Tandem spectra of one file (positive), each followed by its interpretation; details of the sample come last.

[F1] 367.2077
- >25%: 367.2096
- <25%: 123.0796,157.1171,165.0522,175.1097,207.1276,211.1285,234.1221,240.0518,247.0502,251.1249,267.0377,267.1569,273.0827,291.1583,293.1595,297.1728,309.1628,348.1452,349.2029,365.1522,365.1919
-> Best ion formula, uncertain: C18H32NaO6+. This scan alone may not settle the call. Elutes at 3.5 min.

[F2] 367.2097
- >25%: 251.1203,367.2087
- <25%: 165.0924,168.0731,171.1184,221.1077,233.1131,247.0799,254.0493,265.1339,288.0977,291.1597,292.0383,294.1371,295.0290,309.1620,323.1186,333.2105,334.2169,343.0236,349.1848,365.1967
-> Best ion formula, uncertain: C18H32NaO6+. This scan alone may not settle the call. Elutes at 3.5 min.

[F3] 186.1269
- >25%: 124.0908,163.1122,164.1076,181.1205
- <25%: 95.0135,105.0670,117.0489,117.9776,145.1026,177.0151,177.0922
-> No confident match or formula. Elutes at 3.5 min.

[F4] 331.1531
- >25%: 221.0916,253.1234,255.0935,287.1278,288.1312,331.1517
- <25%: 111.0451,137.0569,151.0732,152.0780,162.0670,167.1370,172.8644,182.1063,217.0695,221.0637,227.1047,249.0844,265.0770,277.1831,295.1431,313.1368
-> Composition C19H23O5+; not identified further. This scan alone may not settle the call. Some main peaks are unassigned, so the spectrum may be mixed. Elutes at 3.6 min.

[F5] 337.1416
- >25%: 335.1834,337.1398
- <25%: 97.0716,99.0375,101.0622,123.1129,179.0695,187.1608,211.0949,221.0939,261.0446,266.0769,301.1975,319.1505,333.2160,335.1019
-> Composition C19H22NaO4+; not identified further. This ion alone may not settle the call. Elutes at 3.6 min.

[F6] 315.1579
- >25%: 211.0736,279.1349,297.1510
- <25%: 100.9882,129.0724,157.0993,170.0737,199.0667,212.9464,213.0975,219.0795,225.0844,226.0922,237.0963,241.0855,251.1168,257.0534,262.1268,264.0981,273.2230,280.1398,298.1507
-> Composition C19H23O4+; not identified further. This scan alone may not settle the call. Elutes at 3.6 min.

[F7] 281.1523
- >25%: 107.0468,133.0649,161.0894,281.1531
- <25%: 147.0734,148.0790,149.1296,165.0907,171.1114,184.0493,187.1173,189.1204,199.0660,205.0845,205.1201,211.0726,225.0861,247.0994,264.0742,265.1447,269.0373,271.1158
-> Best ion formula, uncertain: C19H21O2+. This scan alone may not settle the call. Some main peaks are unassigned, so the spectrum may be mixed. Elutes at 3.7 min.

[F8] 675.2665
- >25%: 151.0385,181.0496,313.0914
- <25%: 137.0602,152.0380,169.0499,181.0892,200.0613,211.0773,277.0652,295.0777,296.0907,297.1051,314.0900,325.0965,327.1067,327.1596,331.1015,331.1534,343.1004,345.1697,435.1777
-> [M+H]+ of C34H42O14; a weak lead is COc1cc(CC(CO)C(CO)Cc2ccc(OC3OC(COC(=O)c4ccc(O)c(OC)c4)C(O)C(O)C3O)c(OC)c2)ccc1O or something close to it. Likely class: Lignan glycosides. Confidence 0.55. Elutes at 3.7 min.
Annotated peaks: 151.0385: C8H7O3+; 169.0499: C8H9O4+; 181.0496: C9H9O4+; 313.0914: C14H17O8+; 327.1596: C20H23O4+; 331.1534: C19H23O5+; 343.1004: C15H19O9+; 345.1697: C20H25O5+
Structure candidates for C34H42O14 [M+H]+, most likely first: COc1cc(CC(CO)C(CO)Cc2ccc(OC3OC(COC(=O)c4ccc(O)c(OC)c4)C(O)C(O)C3O)c(OC)c2)ccc1O, p=0.55; not listed, p=0.45

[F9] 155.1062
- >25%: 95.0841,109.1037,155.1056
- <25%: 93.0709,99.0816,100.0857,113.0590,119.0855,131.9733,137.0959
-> Composition C9H15O2+; not identified further. This scan alone may not settle the call. Elutes at 3.7 min.

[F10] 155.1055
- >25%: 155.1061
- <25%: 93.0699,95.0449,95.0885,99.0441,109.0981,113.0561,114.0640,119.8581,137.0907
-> Composition C9H15O2+; not identified further. This scan alone may not settle the call. Elutes at 3.7 min.

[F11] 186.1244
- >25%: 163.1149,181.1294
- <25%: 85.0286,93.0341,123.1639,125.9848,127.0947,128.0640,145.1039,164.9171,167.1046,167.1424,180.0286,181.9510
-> By mass alone: 85.0286 C4H5O2+. Elutes at 3.7 min.

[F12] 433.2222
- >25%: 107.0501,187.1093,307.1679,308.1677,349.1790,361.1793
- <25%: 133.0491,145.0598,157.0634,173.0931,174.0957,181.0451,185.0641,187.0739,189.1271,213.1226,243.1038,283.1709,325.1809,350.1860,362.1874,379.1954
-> Likely formula C24H32O7 ([M+H]+, ion C24H33O7+). This scan alone may not settle the call. Confidence 0.93. Elutes at 3.8 min.
Annotated peaks: 107.0501: C7H7O+; 133.0491: C5H9O4+; 157.0634: C11H9O+; 185.0641: C5H13O7+; 187.0739: C12H11O2+; 189.1271: C13H17O+; 283.1709: C19H23O2+ (loss of C5H10O5); 307.1679: C21H23O2+ (loss of C3H10O5); 325.1809: C21H25O3+ (loss of C3H8O4); 349.1790: C23H25O3+ (loss of CH8O4); 361.1793: C24H25O3+ (loss of H8O4)

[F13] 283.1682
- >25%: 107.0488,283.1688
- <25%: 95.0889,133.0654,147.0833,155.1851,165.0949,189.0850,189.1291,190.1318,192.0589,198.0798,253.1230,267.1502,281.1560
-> Best ion formula, uncertain: C19H23O2+. This scan alone may not settle the call. Confidence 0.85. Elutes at 3.8 min.
Annotated peaks: 107.0488: C7H7O+ (loss of C12H16O); 133.0654: C9H9O+ (loss of C10H14O); 283.1688: C19H23O2+ precursor

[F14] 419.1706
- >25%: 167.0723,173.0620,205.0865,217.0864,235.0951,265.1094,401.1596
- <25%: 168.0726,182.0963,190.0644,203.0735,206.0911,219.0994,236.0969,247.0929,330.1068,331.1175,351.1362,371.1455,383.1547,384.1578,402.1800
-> [M+H]+ of C22H26O8; best candidate, uncertain: syringaresinol, COc1cc(C2OCC3C(c4cc(OC)c(O)c(OC)c4)OCC23)cc(OC)c1O. Likely class: Furanoid lignans. Confidence 0.58. Elutes at 3.8 min.
Annotated peaks: 205.0865: C12H13O3+; 217.0864: C13H13O3+; 235.0951: C13H15O4+ (loss of C9H12O4); 331.1175: C18H19O6+ (loss of C4H8O2); 401.1596: C22H25O7+ (loss of H2O)
Structure candidates for C22H26O8 [M+H]+, most likely first: syringaresinol, COc1cc(C2OCC3C(c4cc(OC)c(O)c(OC)c4)OCC23)cc(OC)c1O, p=0.58; not listed, p=0.42

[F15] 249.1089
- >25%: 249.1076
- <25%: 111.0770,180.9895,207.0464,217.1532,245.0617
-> Best ion formula, uncertain: C12H18NaO4+. Elutes at 3.8 min.

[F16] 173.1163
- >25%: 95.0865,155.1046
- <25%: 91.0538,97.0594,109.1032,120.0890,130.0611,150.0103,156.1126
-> Best ion formula, uncertain: C9H17O3+. This scan alone may not settle the call. Elutes at 3.8 min.

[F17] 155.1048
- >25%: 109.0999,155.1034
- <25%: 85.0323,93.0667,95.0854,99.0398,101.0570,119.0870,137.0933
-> Best ion formula, uncertain: C7H16NaO2+. Confidence 0.70. Elutes at 3.8 min.
Annotated peaks: 95.0854: C7H11+ (loss of H5NaO2); 137.0933: C7H14NaO+ (loss of H2O); 155.1034: C7H16NaO2+ precursor

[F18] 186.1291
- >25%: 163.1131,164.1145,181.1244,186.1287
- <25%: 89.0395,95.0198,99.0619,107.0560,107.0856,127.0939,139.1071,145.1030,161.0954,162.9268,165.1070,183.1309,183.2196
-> By mass alone: 107.0856 C8H11+, 89.0395 C7H5+. Elutes at 3.9 min.

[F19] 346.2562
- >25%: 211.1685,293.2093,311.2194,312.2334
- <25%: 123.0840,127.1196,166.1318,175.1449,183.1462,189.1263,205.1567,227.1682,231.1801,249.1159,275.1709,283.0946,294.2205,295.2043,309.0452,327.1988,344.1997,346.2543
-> Best ion formula, uncertain: C18H36NO5+. This scan alone may not settle the call. Confidence 0.80. Elutes at 3.9 min.
Annotated peaks: 189.1263: C13H17O+ (loss of C5H19NO4); 211.1685: C13H23O2+ (loss of C5H13NO3); 227.1682: C16H21N+•; 293.2093: C18H29O3+ (loss of 2 H2O + NH3); 294.2205: C18H30O3+•; 311.2194: C18H31O4+ (loss of H2O + NH3); 346.2543: C18H36NO5+ precursor

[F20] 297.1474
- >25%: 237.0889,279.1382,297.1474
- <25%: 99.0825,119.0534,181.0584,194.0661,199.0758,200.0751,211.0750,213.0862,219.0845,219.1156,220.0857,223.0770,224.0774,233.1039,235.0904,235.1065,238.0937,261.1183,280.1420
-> Composition C19H21O3+; not identified further. This scan alone may not settle the call. Elutes at 4.0 min.

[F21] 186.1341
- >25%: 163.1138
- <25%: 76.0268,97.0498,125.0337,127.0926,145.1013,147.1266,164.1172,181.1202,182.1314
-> By mass alone: 97.0498 C3H5N4+. Elutes at 4.1 min.

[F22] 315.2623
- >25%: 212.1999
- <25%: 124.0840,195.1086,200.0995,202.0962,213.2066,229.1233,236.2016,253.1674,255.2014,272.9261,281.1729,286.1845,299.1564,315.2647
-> Best ion formula, uncertain: C17H35N2O3+. This scan alone may not settle the call. Confidence 0.83. Elutes at 4.1 min.
Annotated peaks: 212.1999: C13H26NO+ (loss of C4H9NO2); 315.2647: C17H35N2O3+ precursor

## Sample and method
Species: Homo sapiens
Acquired on: maXis
Preparation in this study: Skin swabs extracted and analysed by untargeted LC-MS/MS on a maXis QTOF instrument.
Material: skin swab
Clinical group: healthy
Project: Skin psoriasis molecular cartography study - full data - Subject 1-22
